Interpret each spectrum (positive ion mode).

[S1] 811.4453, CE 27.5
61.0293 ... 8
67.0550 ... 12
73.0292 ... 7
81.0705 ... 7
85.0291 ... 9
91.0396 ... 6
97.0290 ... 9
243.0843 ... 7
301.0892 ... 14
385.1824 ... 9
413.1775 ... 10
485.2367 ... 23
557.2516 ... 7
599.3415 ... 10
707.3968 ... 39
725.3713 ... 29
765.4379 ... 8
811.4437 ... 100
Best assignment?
Ion formula probably C40H68NaO15+.
Peaks:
61.0293 C2H5O2+
67.0550 C5H7+
73.0292 C3H5O2+
81.0705 C6H9+
85.0291 C4H5O2+
91.0396 C3H7O3+
97.0290 C5H5O2+
243.0843 C9H16NaO6+
301.0892 C11H18NaO8+
385.1824 C17H30NaO8+
413.1775 C18H30NaO9+
707.3968 C36H60NaO12+
725.3713 C35H58NaO14+ loss of C5H10O
765.4379 C39H66NaO13+ loss of CH2O2
811.4437 C40H68NaO15+ (precursor)

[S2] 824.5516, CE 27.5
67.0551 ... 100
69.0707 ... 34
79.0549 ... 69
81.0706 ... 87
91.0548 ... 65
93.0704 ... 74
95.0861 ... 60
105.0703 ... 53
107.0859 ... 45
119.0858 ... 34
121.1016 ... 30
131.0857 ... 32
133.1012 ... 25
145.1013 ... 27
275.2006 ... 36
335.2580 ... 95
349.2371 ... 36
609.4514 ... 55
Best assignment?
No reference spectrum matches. No confident formula. By mass alone: 145.1013 C11H13+, 133.1012 C10H13+, 131.0857 C10H11+, 121.1016 C9H13+, 119.0858 C9H11+, 107.0859 C8H11+, 105.0703 C8H9+, 95.0861 C7H11+, 93.0704 C7H9+, 91.0548 C7H7+.

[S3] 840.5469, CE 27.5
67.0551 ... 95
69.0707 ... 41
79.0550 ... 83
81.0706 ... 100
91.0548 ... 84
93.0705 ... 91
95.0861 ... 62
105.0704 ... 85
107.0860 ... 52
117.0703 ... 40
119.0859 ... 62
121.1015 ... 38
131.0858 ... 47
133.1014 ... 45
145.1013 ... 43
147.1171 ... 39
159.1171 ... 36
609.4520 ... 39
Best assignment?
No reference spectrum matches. No confident formula. By mass alone: 159.1171 C12H15+, 147.1171 C11H15+, 145.1013 C11H13+, 133.1014 C10H13+, 131.0858 C10H11+, 121.1015 C9H13+, 119.0859 C9H11+, 117.0703 C9H9+, 107.0860 C8H11+, 105.0704 C8H9+, 95.0861 C7H11+, 91.0548 C7H7+.

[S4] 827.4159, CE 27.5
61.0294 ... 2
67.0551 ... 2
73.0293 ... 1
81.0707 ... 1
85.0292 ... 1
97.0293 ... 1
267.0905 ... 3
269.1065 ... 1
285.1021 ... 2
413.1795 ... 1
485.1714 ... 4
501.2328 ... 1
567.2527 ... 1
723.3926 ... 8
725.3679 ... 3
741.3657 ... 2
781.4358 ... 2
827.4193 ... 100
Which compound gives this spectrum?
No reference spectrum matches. No confident formula.

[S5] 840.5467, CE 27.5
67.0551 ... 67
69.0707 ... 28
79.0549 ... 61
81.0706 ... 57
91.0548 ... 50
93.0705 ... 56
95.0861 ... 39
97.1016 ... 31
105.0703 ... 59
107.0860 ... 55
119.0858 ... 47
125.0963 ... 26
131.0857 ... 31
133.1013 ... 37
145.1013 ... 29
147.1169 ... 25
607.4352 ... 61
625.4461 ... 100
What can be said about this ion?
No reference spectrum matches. No confident formula. By mass alone: 147.1169 C11H15+, 145.1013 C11H13+, 133.1013 C10H13+, 131.0857 C10H11+, 125.0963 C8H13O+, 119.0858 C9H11+, 107.0860 C8H11+, 105.0703 C8H9+, 97.1016 C7H13+, 95.0861 C7H11+, 93.0705 C7H9+, 91.0548 C7H7+.

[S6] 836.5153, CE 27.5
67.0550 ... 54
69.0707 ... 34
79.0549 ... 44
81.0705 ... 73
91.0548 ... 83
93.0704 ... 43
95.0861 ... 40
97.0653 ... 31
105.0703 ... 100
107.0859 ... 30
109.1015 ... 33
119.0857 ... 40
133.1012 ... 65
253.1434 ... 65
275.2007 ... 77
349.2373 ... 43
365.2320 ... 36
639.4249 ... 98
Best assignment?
Ion C45H74NO13+, likely [M+NH4]+ of C45H70O13; structure open.
Peaks:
67.0550 C5H7+
69.0707 C5H9+
79.0549 C6H7+
81.0705 C6H9+
91.0548 C7H7+
93.0704 C7H9+
95.0861 C7H11+
97.0653 C6H9O+
105.0703 C8H9+
107.0859 C8H11+
109.1015 C8H13+
119.0857 C9H11+
133.1012 C10H13+
253.1434 C14H21O4+
275.2007 C18H27O2+
349.2373 C21H33O4+
365.2320 C21H33O5+
639.4249 C39H59O7+

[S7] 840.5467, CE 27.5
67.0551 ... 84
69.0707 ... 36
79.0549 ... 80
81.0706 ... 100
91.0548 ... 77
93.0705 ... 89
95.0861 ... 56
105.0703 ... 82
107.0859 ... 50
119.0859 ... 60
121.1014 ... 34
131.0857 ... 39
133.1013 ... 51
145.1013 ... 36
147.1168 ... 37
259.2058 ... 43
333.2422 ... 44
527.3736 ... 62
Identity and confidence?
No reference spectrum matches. No confident formula. By mass alone: 147.1168 C11H15+, 145.1013 C11H13+, 133.1013 C10H13+, 131.0857 C10H11+, 121.1014 C9H13+, 119.0859 C9H11+, 107.0859 C8H11+, 105.0703 C8H9+, 95.0861 C7H11+, 93.0705 C7H9+, 91.0548 C7H7+.

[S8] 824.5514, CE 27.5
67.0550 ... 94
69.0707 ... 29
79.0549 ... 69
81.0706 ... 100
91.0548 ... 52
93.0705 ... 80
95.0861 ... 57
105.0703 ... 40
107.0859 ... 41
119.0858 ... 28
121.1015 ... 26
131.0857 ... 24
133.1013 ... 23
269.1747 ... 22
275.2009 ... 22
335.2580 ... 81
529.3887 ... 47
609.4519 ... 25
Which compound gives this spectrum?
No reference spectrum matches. No confident formula. By mass alone: 133.1013 C10H13+, 131.0857 C10H11+, 121.1015 C9H13+, 119.0858 C9H11+, 107.0859 C8H11+, 105.0703 C8H9+, 95.0861 C7H11+, 93.0705 C7H9+, 91.0548 C7H7+.

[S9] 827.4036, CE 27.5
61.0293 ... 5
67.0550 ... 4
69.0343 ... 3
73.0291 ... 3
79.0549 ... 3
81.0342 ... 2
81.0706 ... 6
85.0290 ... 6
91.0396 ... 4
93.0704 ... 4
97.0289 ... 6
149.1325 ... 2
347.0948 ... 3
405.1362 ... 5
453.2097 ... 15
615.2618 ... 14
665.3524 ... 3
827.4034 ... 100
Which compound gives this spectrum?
Ion formula probably C39H64NaO17+.
Peaks:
61.0293 C2H5O2+
67.0550 C5H7+
69.0343 C4H5O+
73.0291 C3H5O2+
79.0549 C6H7+
81.0342 C5H5O+
81.0706 C6H9+
85.0290 C4H5O2+
91.0396 C3H7O3+
93.0704 C7H9+
97.0289 C5H5O2+
149.1325 C11H17+
347.0948 C12H20NaO10+
405.1362 C15H26NaO11+
453.2097 C21H34NaO9+
615.2618 C27H44NaO14+
827.4034 C39H64NaO17+ (precursor)

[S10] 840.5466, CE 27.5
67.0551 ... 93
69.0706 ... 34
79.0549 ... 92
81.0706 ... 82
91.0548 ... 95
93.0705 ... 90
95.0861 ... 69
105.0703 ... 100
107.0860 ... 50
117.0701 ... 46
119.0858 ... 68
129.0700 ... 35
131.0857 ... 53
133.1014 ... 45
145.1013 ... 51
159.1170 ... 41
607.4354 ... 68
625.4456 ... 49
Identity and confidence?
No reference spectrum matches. No confident formula. By mass alone: 159.1170 C12H15+, 145.1013 C11H13+, 133.1014 C10H13+, 131.0857 C10H11+, 129.0700 C10H9+, 119.0858 C9H11+, 117.0701 C9H9+, 107.0860 C8H11+, 105.0703 C8H9+, 95.0861 C7H11+, 93.0705 C7H9+, 91.0548 C7H7+.

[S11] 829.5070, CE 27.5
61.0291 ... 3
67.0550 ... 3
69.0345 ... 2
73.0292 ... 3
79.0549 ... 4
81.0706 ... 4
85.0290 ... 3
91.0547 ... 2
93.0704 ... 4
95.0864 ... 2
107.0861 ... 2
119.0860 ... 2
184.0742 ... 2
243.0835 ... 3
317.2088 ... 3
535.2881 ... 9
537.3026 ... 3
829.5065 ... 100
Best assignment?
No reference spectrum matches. No confident formula. By mass alone: 119.0860 C9H11+, 107.0861 C8H11+, 93.0704 C7H9+, 91.0547 C7H7+, 85.0290 C4H5O2+.

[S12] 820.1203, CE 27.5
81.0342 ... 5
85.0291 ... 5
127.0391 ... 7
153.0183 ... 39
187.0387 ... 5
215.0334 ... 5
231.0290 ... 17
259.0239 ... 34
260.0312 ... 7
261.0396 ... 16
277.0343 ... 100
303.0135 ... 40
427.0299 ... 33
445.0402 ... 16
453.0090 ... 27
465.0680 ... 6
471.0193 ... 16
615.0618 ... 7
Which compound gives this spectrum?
Ion C34H30NO23+, likely [M+NH4]+ of C34H26O23; structure open. Likely class: Tannins.
Peaks:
81.0342 C5H5O+
85.0291 C4H5O2+
127.0391 C6H7O3+
153.0183 C7H5O4+
187.0387 C11H7O3+
215.0334 C12H7O4+
231.0290 C12H7O5+
259.0239 C13H7O6+
261.0396 C13H9O6+
277.0343 C13H9O7+
427.0299 C20H11O11+
445.0402 C20H13O12+
465.0680 C20H17O13+
471.0193 C21H11O13+
615.0618 C27H19O17+
Possible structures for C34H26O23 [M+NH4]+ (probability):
O=C(OC1C(O)OC2COC(=O)c3cc(O)c(O)c(O)c3-c3c(cc(Oc4c(C(=O)O)cc(O)c(O)c4O)c(O)c3O)C(=O)OC2C1O)c1cc(O)c(O)c(O)c1 6%
Mallotinic acid, O=C(OC1OC2COC(=O)c3cc(O)c(O)c(O)c3-c3c(cc(Oc4c(C(=O)O)cc(O)c(O)c4O)c(O)c3O)C(=O)OC(C2O)C1O)c1cc(O)c(O)c(O)c1 4%
something else 90%

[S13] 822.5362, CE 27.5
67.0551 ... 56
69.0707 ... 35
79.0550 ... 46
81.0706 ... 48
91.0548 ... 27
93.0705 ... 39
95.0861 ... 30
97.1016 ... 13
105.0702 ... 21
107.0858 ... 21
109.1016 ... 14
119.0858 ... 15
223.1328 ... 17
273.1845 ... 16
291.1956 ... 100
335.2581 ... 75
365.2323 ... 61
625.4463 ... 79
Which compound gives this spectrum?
Ion C45H76NO12+, likely [M+NH4]+ of C45H72O12; structure open.
Peaks:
67.0551 C5H7+
69.0707 C5H9+
79.0550 C6H7+
81.0706 C6H9+
91.0548 C7H7+
93.0705 C7H9+
95.0861 C7H11+
97.1016 C7H13+
105.0702 C8H9+
107.0858 C8H11+
109.1016 C8H13+
119.0858 C9H11+
223.1328 C13H19O3+
273.1845 C18H25O2+
291.1956 C18H27O3+
335.2581 C21H35O3+
365.2323 C21H33O5+
625.4463 C39H61O6+

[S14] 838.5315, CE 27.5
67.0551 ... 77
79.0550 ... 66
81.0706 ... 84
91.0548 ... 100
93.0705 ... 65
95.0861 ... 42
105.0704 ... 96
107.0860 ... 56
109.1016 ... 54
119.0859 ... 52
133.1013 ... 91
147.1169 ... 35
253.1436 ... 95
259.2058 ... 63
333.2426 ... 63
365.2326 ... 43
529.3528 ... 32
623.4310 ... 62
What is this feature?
Ion formula probably C45H76NO13+.
Peaks:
67.0551 C5H7+
79.0550 C6H7+
81.0706 C6H9+
91.0548 C7H7+
93.0705 C7H9+
95.0861 C7H11+
105.0704 C8H9+
107.0860 C8H11+
109.1016 C8H13+
119.0859 C9H11+
133.1013 C10H13+
147.1169 C11H15+
253.1436 C14H21O4+
259.2058 C18H27O+
333.2426 C21H33O3+
365.2326 C21H33O5+
529.3528 C32H49O6+

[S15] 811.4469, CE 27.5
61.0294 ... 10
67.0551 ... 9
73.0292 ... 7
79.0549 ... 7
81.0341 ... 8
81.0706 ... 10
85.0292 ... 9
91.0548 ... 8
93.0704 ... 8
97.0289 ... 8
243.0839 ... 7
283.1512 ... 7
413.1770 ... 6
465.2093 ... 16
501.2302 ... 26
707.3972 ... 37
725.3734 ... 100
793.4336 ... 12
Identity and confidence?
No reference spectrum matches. No confident formula. By mass alone: 97.0289 C5H5O2+, 93.0704 C7H9+, 91.0548 C7H7+, 81.0341 C5H5O+.

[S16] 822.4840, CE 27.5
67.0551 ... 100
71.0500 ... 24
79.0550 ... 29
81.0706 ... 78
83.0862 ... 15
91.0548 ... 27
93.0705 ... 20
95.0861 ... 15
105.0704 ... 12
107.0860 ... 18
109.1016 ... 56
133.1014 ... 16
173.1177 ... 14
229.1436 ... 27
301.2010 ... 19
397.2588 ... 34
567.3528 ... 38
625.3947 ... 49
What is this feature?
Ion C40H72NO16+, likely [M+NH4]+ of C40H68O16; structure open.
Peaks:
67.0551 C5H7+
71.0500 C4H7O+
79.0550 C6H7+
81.0706 C6H9+
83.0862 C6H11+
91.0548 C7H7+
93.0705 C7H9+
95.0861 C7H11+
105.0704 C8H9+
107.0860 C8H11+
109.1016 C8H13+
133.1014 C10H13+
173.1177 C9H17O3+
229.1436 C12H21O4+
301.2010 C16H29O5+
397.2588 C22H37O6+
567.3528 C31H51O9+
625.3947 C34H57O10+

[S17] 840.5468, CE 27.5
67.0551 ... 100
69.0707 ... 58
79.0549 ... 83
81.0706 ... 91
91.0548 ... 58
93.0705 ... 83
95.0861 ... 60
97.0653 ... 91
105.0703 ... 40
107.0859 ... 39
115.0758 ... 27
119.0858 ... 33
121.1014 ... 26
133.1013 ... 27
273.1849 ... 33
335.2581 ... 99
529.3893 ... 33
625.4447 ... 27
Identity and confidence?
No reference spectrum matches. No confident formula. By mass alone: 133.1013 C10H13+, 121.1014 C9H13+, 119.0858 C9H11+, 115.0758 C6H11O2+, 107.0859 C8H11+, 105.0703 C8H9+, 97.0653 C6H9O+, 95.0861 C7H11+, 93.0705 C7H9+, 91.0548 C7H7+.

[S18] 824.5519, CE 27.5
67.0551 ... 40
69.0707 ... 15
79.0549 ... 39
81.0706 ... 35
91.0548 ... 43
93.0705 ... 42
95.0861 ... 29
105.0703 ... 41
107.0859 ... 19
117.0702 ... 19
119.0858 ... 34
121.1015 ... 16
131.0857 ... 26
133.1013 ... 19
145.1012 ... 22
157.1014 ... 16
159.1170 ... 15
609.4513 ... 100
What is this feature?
Ion formula probably C45H78NO12+.
Peaks:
67.0551 C5H7+
69.0707 C5H9+
79.0549 C6H7+
81.0706 C6H9+
91.0548 C7H7+
93.0705 C7H9+
95.0861 C7H11+
105.0703 C8H9+
107.0859 C8H11+
117.0702 C9H9+
119.0858 C9H11+
121.1015 C9H13+
131.0857 C10H11+
133.1013 C10H13+
145.1012 C11H13+
157.1014 C12H13+
159.1170 C12H15+

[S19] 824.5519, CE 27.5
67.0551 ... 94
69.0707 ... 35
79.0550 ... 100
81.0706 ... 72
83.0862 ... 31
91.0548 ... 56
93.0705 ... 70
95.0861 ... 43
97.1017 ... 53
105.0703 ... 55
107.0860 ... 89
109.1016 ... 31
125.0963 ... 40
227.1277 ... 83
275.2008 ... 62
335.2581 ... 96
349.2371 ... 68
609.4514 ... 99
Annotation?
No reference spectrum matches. No confident formula. By mass alone: 125.0963 C8H13O+, 109.1016 C8H13+, 107.0860 C8H11+, 105.0703 C8H9+, 97.1017 C7H13+, 95.0861 C7H11+, 93.0705 C7H9+, 91.0548 C7H7+.

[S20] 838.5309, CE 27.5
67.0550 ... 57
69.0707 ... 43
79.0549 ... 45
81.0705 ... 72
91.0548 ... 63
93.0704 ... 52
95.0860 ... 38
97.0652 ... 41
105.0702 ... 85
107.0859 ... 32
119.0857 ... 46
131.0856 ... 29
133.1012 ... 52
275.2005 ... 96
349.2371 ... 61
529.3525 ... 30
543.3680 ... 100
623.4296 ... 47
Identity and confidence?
Ion formula probably C45H76NO13+.
Peaks:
67.0550 C5H7+
69.0707 C5H9+
79.0549 C6H7+
81.0705 C6H9+
91.0548 C7H7+
93.0704 C7H9+
95.0860 C7H11+
97.0652 C6H9O+
105.0702 C8H9+
107.0859 C8H11+
119.0857 C9H11+
131.0856 C10H11+
133.1012 C10H13+
275.2005 C18H27O2+
349.2371 C21H33O4+
529.3525 C32H49O6+
543.3680 C33H51O6+

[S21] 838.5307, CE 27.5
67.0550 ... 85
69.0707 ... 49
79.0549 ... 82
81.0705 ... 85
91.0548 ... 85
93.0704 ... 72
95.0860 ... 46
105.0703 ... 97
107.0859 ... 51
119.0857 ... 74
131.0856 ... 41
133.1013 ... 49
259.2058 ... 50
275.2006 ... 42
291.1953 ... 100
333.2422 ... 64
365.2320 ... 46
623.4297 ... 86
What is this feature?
Ion formula probably C45H76NO13+.
Peaks:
67.0550 C5H7+
69.0707 C5H9+
79.0549 C6H7+
81.0705 C6H9+
91.0548 C7H7+
93.0704 C7H9+
95.0860 C7H11+
105.0703 C8H9+
107.0859 C8H11+
119.0857 C9H11+
131.0856 C10H11+
133.1013 C10H13+
259.2058 C18H27O+
275.2006 C18H27O2+
291.1953 C18H27O3+
333.2422 C21H33O3+
365.2320 C21H33O5+

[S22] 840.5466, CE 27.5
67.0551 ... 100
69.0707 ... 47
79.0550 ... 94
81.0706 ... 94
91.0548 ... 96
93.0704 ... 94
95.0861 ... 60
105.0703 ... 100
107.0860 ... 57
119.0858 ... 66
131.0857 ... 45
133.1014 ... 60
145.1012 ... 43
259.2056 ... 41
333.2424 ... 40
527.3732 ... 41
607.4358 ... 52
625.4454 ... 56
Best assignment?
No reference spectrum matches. No confident formula. By mass alone: 145.1012 C11H13+, 133.1014 C10H13+, 131.0857 C10H11+, 119.0858 C9H11+, 107.0860 C8H11+, 105.0703 C8H9+, 95.0861 C7H11+, 93.0704 C7H9+, 91.0548 C7H7+.

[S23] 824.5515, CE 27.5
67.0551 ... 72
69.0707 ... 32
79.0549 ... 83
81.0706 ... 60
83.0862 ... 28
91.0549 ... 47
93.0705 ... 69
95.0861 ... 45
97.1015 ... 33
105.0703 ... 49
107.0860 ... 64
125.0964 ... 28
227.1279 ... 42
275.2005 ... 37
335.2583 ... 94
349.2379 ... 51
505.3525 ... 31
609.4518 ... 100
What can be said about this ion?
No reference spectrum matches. No confident formula. By mass alone: 125.0964 C8H13O+, 107.0860 C8H11+, 105.0703 C8H9+, 97.1015 C7H13+, 95.0861 C7H11+, 93.0705 C7H9+.

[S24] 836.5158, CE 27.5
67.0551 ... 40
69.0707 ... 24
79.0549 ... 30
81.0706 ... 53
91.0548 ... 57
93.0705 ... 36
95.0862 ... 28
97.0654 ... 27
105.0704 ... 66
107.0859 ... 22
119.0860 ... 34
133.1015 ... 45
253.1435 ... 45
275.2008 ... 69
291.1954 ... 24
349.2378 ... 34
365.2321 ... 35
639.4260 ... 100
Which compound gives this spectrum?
Ion C45H74NO13+, likely [M+NH4]+ of C45H70O13; structure open.
Peaks:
67.0551 C5H7+
69.0707 C5H9+
79.0549 C6H7+
81.0706 C6H9+
91.0548 C7H7+
93.0705 C7H9+
95.0862 C7H11+
97.0654 C6H9O+
105.0704 C8H9+
107.0859 C8H11+
119.0860 C9H11+
133.1015 C10H13+
253.1435 C14H21O4+
275.2008 C18H27O2+
291.1954 C18H27O3+
349.2378 C21H33O4+
365.2321 C21H33O5+
639.4260 C39H59O7+

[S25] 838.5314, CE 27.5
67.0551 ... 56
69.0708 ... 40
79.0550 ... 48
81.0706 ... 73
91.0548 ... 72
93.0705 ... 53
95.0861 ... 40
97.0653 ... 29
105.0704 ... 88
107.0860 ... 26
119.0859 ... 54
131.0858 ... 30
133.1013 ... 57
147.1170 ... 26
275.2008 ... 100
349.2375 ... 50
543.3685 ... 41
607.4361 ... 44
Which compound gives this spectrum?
Ion formula probably C45H76NO13+.
Peaks:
67.0551 C5H7+
69.0708 C5H9+
79.0550 C6H7+
81.0706 C6H9+
91.0548 C7H7+
93.0705 C7H9+
95.0861 C7H11+
97.0653 C6H9O+
105.0704 C8H9+
107.0860 C8H11+
119.0859 C9H11+
131.0858 C10H11+
133.1013 C10H13+
147.1170 C11H15+
275.2008 C18H27O2+
349.2375 C21H33O4+
543.3685 C33H51O6+

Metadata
Organism listed for the study: Bergenia purpurascens
MS platform: Q Exactive
Project: Reference metabolome of Bergenia purpurascens, several tissues, redundant spectra removed
